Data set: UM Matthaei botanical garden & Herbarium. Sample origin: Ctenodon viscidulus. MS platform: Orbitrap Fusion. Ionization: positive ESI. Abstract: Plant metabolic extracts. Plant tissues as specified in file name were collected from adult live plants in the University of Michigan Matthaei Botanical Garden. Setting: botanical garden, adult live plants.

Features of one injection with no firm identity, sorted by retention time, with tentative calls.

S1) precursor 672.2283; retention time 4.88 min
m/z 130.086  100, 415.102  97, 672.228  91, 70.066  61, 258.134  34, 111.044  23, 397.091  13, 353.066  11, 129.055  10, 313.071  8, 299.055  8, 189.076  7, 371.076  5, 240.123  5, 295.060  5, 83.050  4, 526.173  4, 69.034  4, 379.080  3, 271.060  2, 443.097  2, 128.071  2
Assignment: Fragments with one fitting formula: 129.055 C6H9O3+, 111.044 C6H7O2+, 70.066 C4H8N+. Formula candidates: C33H38NO14+ (100% of fragment height). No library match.

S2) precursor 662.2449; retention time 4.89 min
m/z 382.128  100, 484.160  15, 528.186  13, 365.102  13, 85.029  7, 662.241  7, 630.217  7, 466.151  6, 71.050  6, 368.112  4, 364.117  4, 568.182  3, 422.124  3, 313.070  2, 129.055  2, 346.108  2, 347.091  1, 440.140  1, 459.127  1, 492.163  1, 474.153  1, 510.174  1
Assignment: Formula candidates: C32H40NO14+ (100% of fragment height). The first would be C32H36O14 as [M+NH4]+. Under C32H40NO14+: assigned ions: 630.217 C31H36NO13+, 528.186 C27H30NO10+, 484.160 C25H26NO9+, 466.151 C25H24NO8+, 382.128 C21H20NO6+, 368.112 C20H18NO6+, 365.102 C21H17O6+, 85.029 C4H5O2+, 71.050 C4H7O+. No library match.

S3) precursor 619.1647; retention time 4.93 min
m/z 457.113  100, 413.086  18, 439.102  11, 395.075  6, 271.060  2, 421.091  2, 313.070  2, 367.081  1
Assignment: Ion formula probably C27H32NaO15+. This scan alone may not settle the call. (p = 0.84).
Assigned peaks: m/z 395.075 C19H16NaO8+ | m/z 439.102 C21H20NaO9+

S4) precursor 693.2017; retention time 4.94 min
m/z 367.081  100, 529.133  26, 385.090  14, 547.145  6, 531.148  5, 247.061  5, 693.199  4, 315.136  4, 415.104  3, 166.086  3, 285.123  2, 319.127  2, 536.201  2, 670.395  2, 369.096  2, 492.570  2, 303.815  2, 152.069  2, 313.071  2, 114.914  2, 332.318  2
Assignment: Ion formula probably C32H37O17+. (p = 0.60).
Assigned peaks: m/z 247.061 C13H11O5+ | m/z 367.081 C20H15O7+ | m/z 529.133 C26H25O12+ | m/z 531.148 C26H27O12+ | m/z 547.145 C26H27O13+ | m/z 693.199 precursor

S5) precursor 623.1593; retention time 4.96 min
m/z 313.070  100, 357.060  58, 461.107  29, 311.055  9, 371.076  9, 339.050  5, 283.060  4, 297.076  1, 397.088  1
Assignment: Ion formula probably C28H31O16+. (p = 0.86).
Assigned peaks: m/z 311.055 C17H11O6+ | m/z 313.070 C17H13O6+ | m/z 339.050 C18H11O7+ | m/z 357.060 C18H13O8+ | m/z 371.076 C19H15O8+ | m/z 461.107 C22H21O11+

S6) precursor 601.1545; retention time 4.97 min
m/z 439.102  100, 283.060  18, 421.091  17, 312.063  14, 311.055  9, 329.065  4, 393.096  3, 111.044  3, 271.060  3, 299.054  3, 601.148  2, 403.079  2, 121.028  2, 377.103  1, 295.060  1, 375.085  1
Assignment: Ion C27H30NaO14+, likely [M+Na]+ of C27H30O14; structure open. This ion alone may not settle the call. (p = 0.80).
Assigned peaks: m/z 283.060 C16H11O5+ | m/z 311.055 C17H11O6+ | m/z 312.063 C17H12O6+• | m/z 421.091 C21H18NaO8+ | m/z 601.148 precursor

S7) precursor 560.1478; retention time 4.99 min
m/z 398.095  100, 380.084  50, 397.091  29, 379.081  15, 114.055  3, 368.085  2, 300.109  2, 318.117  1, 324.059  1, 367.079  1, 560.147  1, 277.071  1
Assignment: Precursor loses C6H10O5 to 398.095, C6H12O6 to 380.084. Formula: undetermined. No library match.

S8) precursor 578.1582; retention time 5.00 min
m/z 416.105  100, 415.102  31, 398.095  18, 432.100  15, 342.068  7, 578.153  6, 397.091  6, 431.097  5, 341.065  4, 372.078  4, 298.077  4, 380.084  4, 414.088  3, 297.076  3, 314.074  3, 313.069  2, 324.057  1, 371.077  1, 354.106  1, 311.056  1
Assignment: The ion is C27H29O14+. What was isolated is the M+1 isotope of that ion.

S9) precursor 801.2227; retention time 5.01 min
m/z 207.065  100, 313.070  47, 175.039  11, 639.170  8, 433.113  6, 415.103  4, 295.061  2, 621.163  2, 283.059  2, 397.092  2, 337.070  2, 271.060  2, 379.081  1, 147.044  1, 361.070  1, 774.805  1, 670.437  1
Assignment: Tentatively 6'''-O-Sinapoylsaponarin, COc1cc(C=CC(=O)OCC2OC(Oc3cc4oc(-c5ccc(O)cc5)cc(=O)c4c(O)c3C3OC(CO)C(O)C(O)C3O)C(O)C(O)C2O)cc(OC)c1O or a related isomer (C38H40O19, [M+H]+). Likely class: Flavonoids. (p = 0.52).
Assigned peaks: m/z 175.039 C10H7O3+ | m/z 207.065 C11H11O4+ | m/z 313.070 C17H13O6+ | m/z 433.113 C21H21O10+ | m/z 639.170 C32H31O14+
Ranked candidates for C38H40O19 [M+H]+: 6'''-O-Sinapoylsaponarin, COc1cc(C=CC(=O)OCC2OC(Oc3cc4oc(-c5ccc(O)cc5)cc(=O)c4c(O)c3C3OC(CO)C(O)C(O)C3O)C(O)C(O)C2O)cc(OC)c1O (10%) | 2''-O-(6-sinapoylglucosyl)isovitexin, COc1cc(C=CC(=O)OCC2OC(OC3C(c4c(O)cc5oc(-c6ccc(O)cc6)cc(=O)c5c4O)OC(CO)C(O)C3O)C(O)C(O)C2O)cc(OC)c1O (7%) | something else (83%)

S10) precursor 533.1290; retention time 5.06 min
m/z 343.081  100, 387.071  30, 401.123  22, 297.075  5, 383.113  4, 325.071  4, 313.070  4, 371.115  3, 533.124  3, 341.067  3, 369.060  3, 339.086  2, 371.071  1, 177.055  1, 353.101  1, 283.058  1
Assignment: Ion formula probably C25H25O13+. (p = 0.79).
Assigned peaks: m/z 297.075 C17H13O5+ | m/z 343.081 C18H15O7+ | m/z 383.113 C21H19O7+ | m/z 387.071 C19H15O9+ | m/z 401.123 C21H21O8+ | m/z 533.124 precursor

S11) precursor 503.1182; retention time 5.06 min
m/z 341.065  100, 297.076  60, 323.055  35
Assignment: The ion is C24H23O12+. (p = 0.98).
Assigned peaks: m/z 297.076 C17H13O5+ | m/z 323.055 C18H11O6+ | m/z 341.065 C18H13O7+

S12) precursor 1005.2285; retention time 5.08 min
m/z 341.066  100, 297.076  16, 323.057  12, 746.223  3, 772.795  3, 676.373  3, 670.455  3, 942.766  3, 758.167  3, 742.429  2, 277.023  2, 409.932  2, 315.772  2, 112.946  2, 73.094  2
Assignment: Ion formula probably C48H45O24+. (p = 0.61).
Assigned peaks: m/z 297.076 C17H13O5+ | m/z 323.057 C18H11O6+ | m/z 341.066 C18H13O7+

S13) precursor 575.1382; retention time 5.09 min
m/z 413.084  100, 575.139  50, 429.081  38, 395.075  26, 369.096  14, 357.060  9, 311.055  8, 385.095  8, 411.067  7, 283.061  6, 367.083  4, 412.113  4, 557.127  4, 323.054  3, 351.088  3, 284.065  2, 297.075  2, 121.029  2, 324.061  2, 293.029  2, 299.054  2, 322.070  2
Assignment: Ion formula probably C27H27O14+.

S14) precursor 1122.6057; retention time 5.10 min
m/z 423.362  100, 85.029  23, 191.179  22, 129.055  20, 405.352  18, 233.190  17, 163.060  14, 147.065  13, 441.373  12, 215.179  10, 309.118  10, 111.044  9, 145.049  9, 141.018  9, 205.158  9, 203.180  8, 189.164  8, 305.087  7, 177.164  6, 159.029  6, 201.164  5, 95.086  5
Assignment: Ion C54H92NO23+, likely [M+NH4]+ of C54H88O23; structure open. Likely class: Prenol lipids. (p = 1.00).
Assigned peaks: m/z 85.029 C4H5O2+ | m/z 95.086 C7H11+ | m/z 111.044 C6H7O2+ | m/z 129.055 C6H9O3+ | m/z 141.018 C6H5O4+ | m/z 145.049 C6H9O4+ | m/z 147.065 C6H11O4+ | m/z 159.029 C6H7O5+ | m/z 163.060 C6H11O5+ | m/z 177.164 C13H21+ | m/z 189.164 C14H21+ | m/z 191.179 C14H23+ | m/z 201.164 C15H21+ | m/z 203.180 C15H23+ | m/z 205.158 C14H21O+ | m/z 215.179 C16H23+ | m/z 233.190 C16H25O+ | m/z 305.087 C12H17O9+ | m/z 309.118 C12H21O9+ | m/z 405.352 C30H45+ | m/z 423.362 C30H47O+ | m/z 441.373 C30H49O2+
Ranked candidates for C54H88O23 [M+NH4]+: Primulic acid, CC1OC(OC2C(OC3CCC4(C)C(CCC5(C)C4CC=C4C6CC(C)(C)CCC6(CO)C(O)CC45C)C3(C)C)OC(C(=O)O)C(OC3OC(COC4OC(CO)C(O)C(O)C4O)C(O)C(O)C3O)C2O)C(O)C(O)C1O (7%) | CC1OC(OC2C(OC3OC(CO)C(O)C(O)C3OC3OC(CO)C(O)C(O)C3O)OC(C(=O)OC3CCC4(C)C(CCC5(C)C4CC=C4C6CC(C)(C)CCC6(CO)C(O)CC45C)C3(C)C)C(O)C2O)C(O)C(O)C1O (5%) | something else (88%)

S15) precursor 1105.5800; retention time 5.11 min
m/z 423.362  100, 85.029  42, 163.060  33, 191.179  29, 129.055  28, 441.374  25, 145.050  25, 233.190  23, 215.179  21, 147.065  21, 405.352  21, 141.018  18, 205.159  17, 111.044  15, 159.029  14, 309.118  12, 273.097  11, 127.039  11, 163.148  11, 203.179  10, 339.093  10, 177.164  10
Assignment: Ion C54H89O23+, likely [M+H]+ of C54H88O23; structure open. (p = 0.93).
Assigned peaks: m/z 85.029 C4H5O2+ | m/z 111.044 C6H7O2+ | m/z 127.039 C6H7O3+ | m/z 129.055 C6H9O3+ | m/z 141.018 C6H5O4+ | m/z 145.050 C6H9O4+ | m/z 147.065 C6H11O4+ | m/z 159.029 C6H7O5+ | m/z 163.060 C6H11O5+ | m/z 163.148 C12H19+ | m/z 177.164 C13H21+ | m/z 191.179 C14H23+ | m/z 203.179 C15H23+ | m/z 205.159 C14H21O+ | m/z 215.179 C16H23+ | m/z 233.190 C16H25O+ | m/z 273.097 C12H17O7+ | m/z 309.118 C12H21O9+ | m/z 339.093 C12H19O11+ | m/z 405.352 C30H45+ | m/z 423.362 C30H47O+ | m/z 441.374 C30H49O2+
Ranked candidates for C54H88O23 [M+H]+: Primulic acid, CC1OC(OC2C(OC3CCC4(C)C(CCC5(C)C4CC=C4C6CC(C)(C)CCC6(CO)C(O)CC45C)C3(C)C)OC(C(=O)O)C(OC3OC(COC4OC(CO)C(O)C(O)C4O)C(O)C(O)C3O)C2O)C(O)C(O)C1O (26%) | CC1OC(OC2C(OC3OC(CO)C(O)C(O)C3OC3OC(CO)C(O)C(O)C3O)OC(C(=O)OC3CCC4(C)C(CCC5(C)C4CC=C4C6CC(C)(C)CCC6(CO)C(O)CC45C)C3(C)C)C(O)C2O)C(O)C(O)C1O (6%) | something else (68%)
